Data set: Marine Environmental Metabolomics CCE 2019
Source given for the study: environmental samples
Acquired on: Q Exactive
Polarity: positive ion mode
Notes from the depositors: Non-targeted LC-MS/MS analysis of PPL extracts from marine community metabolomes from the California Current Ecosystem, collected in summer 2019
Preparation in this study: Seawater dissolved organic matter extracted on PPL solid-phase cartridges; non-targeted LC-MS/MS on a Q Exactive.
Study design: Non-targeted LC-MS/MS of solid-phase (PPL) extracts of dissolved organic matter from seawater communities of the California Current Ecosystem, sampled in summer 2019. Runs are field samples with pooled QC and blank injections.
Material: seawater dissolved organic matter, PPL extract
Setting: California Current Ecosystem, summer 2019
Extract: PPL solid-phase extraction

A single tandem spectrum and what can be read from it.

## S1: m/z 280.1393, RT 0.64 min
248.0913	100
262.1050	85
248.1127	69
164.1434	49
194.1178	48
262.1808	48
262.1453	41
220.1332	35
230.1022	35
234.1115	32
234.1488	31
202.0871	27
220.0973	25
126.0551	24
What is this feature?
Ion formula C11H22NO7+; adduct and structure open. This scan alone may not settle the call.
